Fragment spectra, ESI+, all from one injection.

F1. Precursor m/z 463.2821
strong (>30%): 463.2817 [precursor]
medium (5-30%): 355.2241 [C21H32NaO3+ loss of C7H8O]
weak (<5%): 131.0467 161.1325 [C12H17+] 171.1378 253.1946 271.2055 [C19H27O+ loss of C9H13NaO3] 285.2210 303.2318 [C20H31O2+ loss of C8H9NaO2] 356.2278 396.2509 421.2718 [C26H38NaO3+ loss of C2H2O] 422.2744 445.3314
-> Likely formula C28H40O4 ([M+Na]+, ion C28H40NaO4+). Retention 8.2 min.
Candidates for C28H40O4 [M+Na]+, with the chance of each: Jiangxienone, CC(C)C(C)C=CC(C)C1CCC2C(=CC(=O)OC3(C)CCC=CC3=O)C(=O)CCC21C 48% | something else 52%

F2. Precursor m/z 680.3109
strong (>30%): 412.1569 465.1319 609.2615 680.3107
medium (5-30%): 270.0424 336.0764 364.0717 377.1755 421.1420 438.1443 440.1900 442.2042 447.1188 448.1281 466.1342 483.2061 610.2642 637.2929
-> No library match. No confident formula. Retention 8.1 min.

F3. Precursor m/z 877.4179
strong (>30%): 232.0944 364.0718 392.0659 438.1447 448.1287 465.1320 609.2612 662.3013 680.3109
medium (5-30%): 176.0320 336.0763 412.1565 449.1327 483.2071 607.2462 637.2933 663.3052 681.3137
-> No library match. No confident formula. Retention 8.2 min.

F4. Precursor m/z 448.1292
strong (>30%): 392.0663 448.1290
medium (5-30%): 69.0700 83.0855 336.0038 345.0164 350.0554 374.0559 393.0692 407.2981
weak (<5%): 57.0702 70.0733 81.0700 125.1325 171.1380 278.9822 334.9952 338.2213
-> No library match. Candidate ion formulas, none certain: C18H28NO8P2+ (77% of fragment height). Mass differences fit C4H8 to 392.0663. Fragments with one fitting formula: 83.0855 C6H11+, 69.0700 C5H9+. Retention 8.1 min.

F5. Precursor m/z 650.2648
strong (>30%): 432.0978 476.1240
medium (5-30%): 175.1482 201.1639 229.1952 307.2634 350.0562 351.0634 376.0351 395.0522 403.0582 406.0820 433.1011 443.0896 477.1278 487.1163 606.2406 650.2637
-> Ion formula probably C34H42NaO11+. What was isolated is the M+1 isotope of that ion. Retention 8.1 min.

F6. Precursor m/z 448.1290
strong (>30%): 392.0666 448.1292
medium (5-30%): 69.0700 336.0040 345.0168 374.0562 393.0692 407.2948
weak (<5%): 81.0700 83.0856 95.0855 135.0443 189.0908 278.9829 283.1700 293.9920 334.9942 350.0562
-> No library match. Candidate ion formulas, none certain: C18H28NO8P2+ (79% of fragment height). Under C18H28NO8P2+: fragment formulas: 392.0666 C14H20NO8P2+, 374.0562 C14H18NO7P2+, 336.0040 C10H12NO8P2+, 189.0908 C12H13O2+, 69.0700 C5H9+. Mass differences fit C4H8 to 392.0666. Retention 8.3 min.

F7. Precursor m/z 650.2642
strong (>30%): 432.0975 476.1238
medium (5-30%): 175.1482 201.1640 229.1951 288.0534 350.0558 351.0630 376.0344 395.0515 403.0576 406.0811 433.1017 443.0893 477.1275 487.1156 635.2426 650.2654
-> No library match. No confident formula. Retention 8.3 min.

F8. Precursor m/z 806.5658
strong (>30%): 86.0965 [C5H12N+] 146.9818 [C2H5NaO4P+] 623.5004 806.5650 [precursor]
medium (5-30%): 67.0544 [C5H7+] 69.0700 [C5H9+] 81.0700 [C6H9+] 83.0856 [C6H11+] 95.0856 [C7H11+] 109.1012 [C8H13+] 184.0735 188.0085 [C4H8NNaO4P+] 601.5192 [C39H69O4+] 624.5043 747.4929 [C41H73NaO8P+ loss of C3H9N] 748.4954
weak (<5%): 71.0730 121.1011
-> Likely formula C44H82NO8P ([M+Na]+, ion C44H82NNaO8P+). Class: Glycerophospholipids. Retention 8.2 min.

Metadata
Organism or sample type: Alternaria
MS platform: Q Exactive
Study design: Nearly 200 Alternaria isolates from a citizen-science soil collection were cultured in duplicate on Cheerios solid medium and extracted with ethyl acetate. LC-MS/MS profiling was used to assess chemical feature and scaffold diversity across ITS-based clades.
Material: fungal culture extract
Time: 3 weeks
Method: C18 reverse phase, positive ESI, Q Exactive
Extract: ethyl acetate
Project: Chemical and Genetic Fungal Diversity
Keywords: LCMS, ALTERNARIA
Accession: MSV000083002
